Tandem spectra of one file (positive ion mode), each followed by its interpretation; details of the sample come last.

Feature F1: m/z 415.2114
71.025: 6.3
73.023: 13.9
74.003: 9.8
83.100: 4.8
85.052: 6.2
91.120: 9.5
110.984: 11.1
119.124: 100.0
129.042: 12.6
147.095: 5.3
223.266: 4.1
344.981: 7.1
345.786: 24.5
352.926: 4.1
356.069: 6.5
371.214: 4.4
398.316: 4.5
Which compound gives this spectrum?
Ion formula probably C24H31O6+. This scan alone may not settle the call. Some main peaks are unassigned, so the spectrum may be mixed. It comes off at 3025 s.

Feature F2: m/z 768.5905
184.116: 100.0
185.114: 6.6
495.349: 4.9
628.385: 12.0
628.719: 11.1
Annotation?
Ion formula probably C44H83NO7P+. Some main peaks are unassigned, so the spectrum may be mixed. It comes off at 3025 s.

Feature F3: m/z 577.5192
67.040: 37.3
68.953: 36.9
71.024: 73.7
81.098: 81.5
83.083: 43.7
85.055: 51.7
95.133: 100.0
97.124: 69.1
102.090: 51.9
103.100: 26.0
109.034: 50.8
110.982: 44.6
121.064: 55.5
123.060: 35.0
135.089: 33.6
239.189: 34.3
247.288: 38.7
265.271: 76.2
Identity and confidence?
No confident formula. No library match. It comes off at 3026 s.

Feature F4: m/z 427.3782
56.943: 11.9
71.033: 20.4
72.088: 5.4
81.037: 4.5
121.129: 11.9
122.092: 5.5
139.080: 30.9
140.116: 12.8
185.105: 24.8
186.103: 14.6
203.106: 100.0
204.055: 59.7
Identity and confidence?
Ion formula probably C26H51O4+. It comes off at 3026 s.

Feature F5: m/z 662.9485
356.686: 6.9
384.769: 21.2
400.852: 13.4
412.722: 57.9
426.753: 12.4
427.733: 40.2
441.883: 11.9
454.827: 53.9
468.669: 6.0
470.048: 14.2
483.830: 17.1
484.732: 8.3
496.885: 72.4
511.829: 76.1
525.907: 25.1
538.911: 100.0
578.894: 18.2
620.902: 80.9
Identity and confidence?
Reads as inorganic or metal-containing ion. It comes off at 3026 s.

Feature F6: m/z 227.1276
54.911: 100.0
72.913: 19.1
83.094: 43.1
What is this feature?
Ion formula C12H19O4+; adduct and structure open. This scan alone may not settle the call. Some main peaks are unassigned, so the spectrum may be mixed. It comes off at 3026 s.

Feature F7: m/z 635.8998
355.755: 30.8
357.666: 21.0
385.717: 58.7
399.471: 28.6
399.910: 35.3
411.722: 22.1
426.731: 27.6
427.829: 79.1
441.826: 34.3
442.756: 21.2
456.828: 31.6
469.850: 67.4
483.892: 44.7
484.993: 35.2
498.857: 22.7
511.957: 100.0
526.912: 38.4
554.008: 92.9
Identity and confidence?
Reads as inorganic or metal-containing ion. It comes off at 3026 s.

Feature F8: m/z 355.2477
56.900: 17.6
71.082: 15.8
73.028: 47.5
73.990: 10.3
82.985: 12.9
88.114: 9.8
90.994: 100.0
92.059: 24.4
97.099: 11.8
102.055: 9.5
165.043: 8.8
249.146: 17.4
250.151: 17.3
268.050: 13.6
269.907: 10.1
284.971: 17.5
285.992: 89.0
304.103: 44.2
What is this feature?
Ion formula probably C20H35O5+. This ion alone may not settle the call. Some main peaks are unassigned, so the spectrum may be mixed. It comes off at 3027 s.

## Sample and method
Organism: Homo sapiens
Acquired on: Orbitrap Eclipse
Material: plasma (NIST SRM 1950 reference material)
Method: MS/MS in quadrupole linear ion trap
Title: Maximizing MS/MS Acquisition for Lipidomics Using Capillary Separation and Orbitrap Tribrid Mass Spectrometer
Keywords: lipidomics, nanoLC, tribrid instrument
Repository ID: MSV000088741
